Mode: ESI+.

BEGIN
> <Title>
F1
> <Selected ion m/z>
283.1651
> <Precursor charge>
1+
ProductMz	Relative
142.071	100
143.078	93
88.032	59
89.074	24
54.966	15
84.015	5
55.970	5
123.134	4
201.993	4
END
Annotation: Ion formula probably C14H23N2O4+. A better scan would help confirm this. Much of the strong signal is not assigned to this ion. It comes off at 4.6 min.

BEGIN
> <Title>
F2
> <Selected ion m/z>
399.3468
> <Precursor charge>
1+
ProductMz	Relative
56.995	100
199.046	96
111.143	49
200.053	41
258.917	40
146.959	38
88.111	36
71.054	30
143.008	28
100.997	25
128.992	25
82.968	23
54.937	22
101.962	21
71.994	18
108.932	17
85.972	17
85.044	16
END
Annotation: Ion formula probably C24H47O4+. A better scan would help confirm this. Much of the strong signal is not assigned to this ion. It comes off at 4.6 min.

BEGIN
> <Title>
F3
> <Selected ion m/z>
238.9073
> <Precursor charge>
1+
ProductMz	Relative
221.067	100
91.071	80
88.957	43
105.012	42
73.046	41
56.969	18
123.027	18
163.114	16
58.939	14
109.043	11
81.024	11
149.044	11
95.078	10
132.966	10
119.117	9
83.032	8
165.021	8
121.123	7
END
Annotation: Not annotated. It comes off at 4.6 min.

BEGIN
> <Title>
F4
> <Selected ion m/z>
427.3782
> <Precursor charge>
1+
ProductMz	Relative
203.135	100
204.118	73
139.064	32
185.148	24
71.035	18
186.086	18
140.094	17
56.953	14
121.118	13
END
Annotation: Composition C26H51O4+; not identified further. A better scan would help confirm this. Much of the strong signal is not assigned to this ion. It comes off at 4.7 min.

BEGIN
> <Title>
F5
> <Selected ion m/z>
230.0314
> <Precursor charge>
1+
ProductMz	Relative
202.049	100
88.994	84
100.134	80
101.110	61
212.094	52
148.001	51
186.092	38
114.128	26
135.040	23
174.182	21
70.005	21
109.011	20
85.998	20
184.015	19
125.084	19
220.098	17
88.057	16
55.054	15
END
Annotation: No confident match or formula. It comes off at 4.6 min.

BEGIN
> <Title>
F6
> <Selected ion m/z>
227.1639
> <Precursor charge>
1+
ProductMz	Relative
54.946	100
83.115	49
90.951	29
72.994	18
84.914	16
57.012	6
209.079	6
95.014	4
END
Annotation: Composition C13H23O3+; not identified further. A better scan would help confirm this. Much of the strong signal is not assigned to this ion. It comes off at 4.6 min.

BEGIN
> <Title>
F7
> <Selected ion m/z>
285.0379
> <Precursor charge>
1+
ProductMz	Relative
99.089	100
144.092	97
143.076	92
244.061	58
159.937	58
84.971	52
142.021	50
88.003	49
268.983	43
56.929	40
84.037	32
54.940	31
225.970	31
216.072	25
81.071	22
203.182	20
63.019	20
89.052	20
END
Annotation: Unassigned. It comes off at 4.6 min.

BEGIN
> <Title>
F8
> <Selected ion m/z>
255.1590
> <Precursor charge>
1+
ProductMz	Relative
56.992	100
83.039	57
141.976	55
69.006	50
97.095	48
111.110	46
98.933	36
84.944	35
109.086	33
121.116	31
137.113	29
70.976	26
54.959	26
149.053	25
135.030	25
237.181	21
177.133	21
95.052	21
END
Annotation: No confident match or formula. It comes off at 4.6 min.

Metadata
Sample origin: Homo sapiens
MS platform: Orbitrap Eclipse
Study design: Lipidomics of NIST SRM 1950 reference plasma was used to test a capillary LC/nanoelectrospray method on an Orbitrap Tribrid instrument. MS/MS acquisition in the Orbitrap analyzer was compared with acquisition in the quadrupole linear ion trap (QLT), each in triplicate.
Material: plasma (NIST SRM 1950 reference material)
Method: MS/MS in quadrupole linear ion trap
Project: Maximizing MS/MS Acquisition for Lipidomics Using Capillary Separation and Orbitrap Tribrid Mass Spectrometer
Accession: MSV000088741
